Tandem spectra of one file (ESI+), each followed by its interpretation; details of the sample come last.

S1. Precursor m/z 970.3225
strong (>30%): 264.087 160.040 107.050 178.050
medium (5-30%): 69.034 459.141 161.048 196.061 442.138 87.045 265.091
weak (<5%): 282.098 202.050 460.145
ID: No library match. No formula scored well. By mass alone: 107.050 C7H7O+, 87.045 C4H7O2+, 69.034 C4H5O+. RT 31.2 min.

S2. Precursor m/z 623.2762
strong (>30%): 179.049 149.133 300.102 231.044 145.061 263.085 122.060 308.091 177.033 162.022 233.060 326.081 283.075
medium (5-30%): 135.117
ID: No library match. No formula scored well. By mass alone: 149.133 C11H17+, 145.061 C5H9N2O3+, 122.060 C7H8NO+. RT 31.2 min.

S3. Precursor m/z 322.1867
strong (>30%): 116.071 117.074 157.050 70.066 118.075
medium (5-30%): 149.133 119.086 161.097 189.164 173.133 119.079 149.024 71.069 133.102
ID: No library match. No formula scored well. By mass alone: 119.086 C9H11+, 116.071 C5H10NO2+, 70.066 C4H8N+. RT 31.2 min.

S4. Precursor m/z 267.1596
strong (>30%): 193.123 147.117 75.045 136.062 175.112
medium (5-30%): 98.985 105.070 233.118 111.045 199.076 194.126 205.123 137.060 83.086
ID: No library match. No formula scored well. By mass alone: 147.117 C11H15+, 111.045 C6H7O2+, 105.070 C8H9+, 83.086 C6H11+, 75.045 C3H7O2+. RT 31.2 min.

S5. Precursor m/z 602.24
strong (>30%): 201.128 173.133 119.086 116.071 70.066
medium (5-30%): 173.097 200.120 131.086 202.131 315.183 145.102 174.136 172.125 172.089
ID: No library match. No formula scored well. By mass alone: 145.102 C11H13+, 131.086 C10H11+, 119.086 C9H11+, 116.071 C5H10NO2+, 70.066 C4H8N+. RT 31.2 min.

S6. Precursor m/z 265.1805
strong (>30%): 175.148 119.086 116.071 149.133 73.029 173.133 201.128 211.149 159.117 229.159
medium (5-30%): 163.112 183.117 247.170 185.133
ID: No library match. No formula scored well. By mass alone: 159.117 C12H15+, 149.133 C11H17+, 119.086 C9H11+, 73.029 C3H5O2+. RT 31.2 min.

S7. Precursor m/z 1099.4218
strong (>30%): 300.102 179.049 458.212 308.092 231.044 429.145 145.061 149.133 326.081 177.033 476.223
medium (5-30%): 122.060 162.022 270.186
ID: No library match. No formula scored well. By mass alone: 149.133 C11H17+, 145.061 C5H9N2O3+, 122.060 C7H8NO+. RT 31.3 min.

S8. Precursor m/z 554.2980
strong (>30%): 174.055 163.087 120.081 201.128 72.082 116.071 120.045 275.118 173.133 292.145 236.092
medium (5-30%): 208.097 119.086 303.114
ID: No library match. No formula scored well. By mass alone: 120.081 C8H10N+, 119.086 C9H11+, 116.071 C5H10NO2+, 72.082 C4H10N+. RT 31.3 min.

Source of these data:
Organism: Aspergillus aculeatus
Instrument: Q Exactive
Dataset: FAC-MS A terreus
Accession: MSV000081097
